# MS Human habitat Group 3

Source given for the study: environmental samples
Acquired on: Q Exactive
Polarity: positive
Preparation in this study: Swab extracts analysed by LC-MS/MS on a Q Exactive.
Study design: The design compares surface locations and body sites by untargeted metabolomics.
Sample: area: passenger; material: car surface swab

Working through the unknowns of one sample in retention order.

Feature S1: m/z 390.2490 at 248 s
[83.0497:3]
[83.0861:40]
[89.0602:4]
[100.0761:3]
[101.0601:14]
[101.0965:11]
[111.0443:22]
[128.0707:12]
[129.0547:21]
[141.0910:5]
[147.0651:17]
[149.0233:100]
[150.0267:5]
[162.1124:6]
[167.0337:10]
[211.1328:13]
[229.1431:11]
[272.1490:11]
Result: Ion formula probably C19H36NO7+. The call may need more than this one scan. Estimated probability 0.54.

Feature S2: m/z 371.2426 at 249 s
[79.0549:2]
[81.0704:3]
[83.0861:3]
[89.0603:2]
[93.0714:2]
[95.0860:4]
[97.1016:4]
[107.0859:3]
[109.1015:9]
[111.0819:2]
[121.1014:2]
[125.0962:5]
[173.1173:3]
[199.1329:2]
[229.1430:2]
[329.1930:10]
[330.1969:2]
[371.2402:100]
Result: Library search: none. No formula scored well. Fragments with one fitting formula: 125.0962 C8H13O+, 109.1015 C8H13+, 97.1016 C7H13+.

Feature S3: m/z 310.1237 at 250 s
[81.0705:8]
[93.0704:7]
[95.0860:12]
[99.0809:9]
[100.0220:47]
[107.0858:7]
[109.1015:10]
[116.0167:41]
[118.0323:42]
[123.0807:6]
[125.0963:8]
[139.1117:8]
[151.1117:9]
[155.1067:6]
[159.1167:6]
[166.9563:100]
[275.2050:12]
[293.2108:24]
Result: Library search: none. No formula scored well. Fragments with one fitting formula: 109.1015 C8H13+, 99.0809 C6H11O+, 95.0860 C7H11+.

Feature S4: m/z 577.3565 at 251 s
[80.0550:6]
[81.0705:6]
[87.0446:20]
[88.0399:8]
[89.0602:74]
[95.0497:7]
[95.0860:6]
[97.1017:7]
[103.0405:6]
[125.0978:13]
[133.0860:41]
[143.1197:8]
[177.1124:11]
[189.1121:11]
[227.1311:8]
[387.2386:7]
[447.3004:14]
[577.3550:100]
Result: Ion formula probably C40H46N2Na+. Another ion of the same compound would help confirm this.

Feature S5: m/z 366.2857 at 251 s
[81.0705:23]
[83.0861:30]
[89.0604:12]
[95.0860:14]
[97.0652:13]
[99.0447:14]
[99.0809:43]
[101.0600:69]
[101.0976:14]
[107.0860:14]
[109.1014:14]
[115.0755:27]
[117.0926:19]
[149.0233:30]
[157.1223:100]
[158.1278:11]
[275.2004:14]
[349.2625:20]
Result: Likely formula C18H36O6 ([M+NH4]+, ion C18H40NO6+). Estimated probability 0.89.
Ranked candidates for C18H36O6 [M+NH4]+: CC1COC(C)COC(C)COC(C)COC(C)COC(C)CO1 7% | 1,5,9,13,17,21-hexaoxacyclotetracosane, C1COCCCOCCCOCCCOCCCOCCCOC1 4% | C=CCOCC(C)OCC(C)OCC(C)OCC(C)OCC(C)O 4% | none of these 85%

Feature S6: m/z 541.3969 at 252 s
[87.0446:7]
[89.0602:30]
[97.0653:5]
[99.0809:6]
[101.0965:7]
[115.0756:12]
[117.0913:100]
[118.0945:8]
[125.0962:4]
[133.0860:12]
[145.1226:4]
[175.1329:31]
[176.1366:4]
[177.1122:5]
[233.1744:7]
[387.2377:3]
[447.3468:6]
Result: Fragments: 175.1329 C9H19O3+, 117.0913 C6H13O2+. Tentatively PPG (9), CC(O)COC(C)COC(C)COC(C)COC(C)COC(C)COC(C)COC(C)COC(C)CO or a related isomer (C27H56O10, [M+H]+). Estimated probability 0.66.
Ranked candidates for C27H56O10 [M+H]+: PPG (9), CC(O)COC(C)COC(C)COC(C)COC(C)COC(C)COC(C)COC(C)COC(C)CO 33% | none of these 67%

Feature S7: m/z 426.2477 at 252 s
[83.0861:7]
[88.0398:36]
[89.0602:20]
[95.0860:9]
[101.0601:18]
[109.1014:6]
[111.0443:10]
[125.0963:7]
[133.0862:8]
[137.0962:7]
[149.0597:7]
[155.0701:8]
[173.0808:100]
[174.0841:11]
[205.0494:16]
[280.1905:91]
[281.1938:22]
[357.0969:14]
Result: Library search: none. Candidate ion formulas, none certain: C22H36NO7+, score 0.53. If C22H36NO7+: main product ions: 280.1905 C16H26NO3+, 173.0808 C8H13O4+, 101.0601 C5H9O2+, 89.0602 C4H9O2+. Losses from the precursor: C6H10O4 to 280.1905.

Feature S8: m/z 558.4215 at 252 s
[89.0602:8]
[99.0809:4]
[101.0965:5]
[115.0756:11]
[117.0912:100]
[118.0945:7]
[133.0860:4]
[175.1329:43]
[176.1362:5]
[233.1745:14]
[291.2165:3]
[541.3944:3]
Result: [M+NH4]+ of C27H56O10; best candidate, uncertain: PPG (9), CC(O)COC(C)COC(C)COC(C)COC(C)COC(C)COC(C)COC(C)COC(C)CO. Class: Organooxygen compounds. Estimated probability 0.67.
Ranked candidates for C27H56O10 [M+NH4]+: PPG (9), CC(O)COC(C)COC(C)COC(C)COC(C)COC(C)COC(C)COC(C)COC(C)CO 67% | none of these 33%
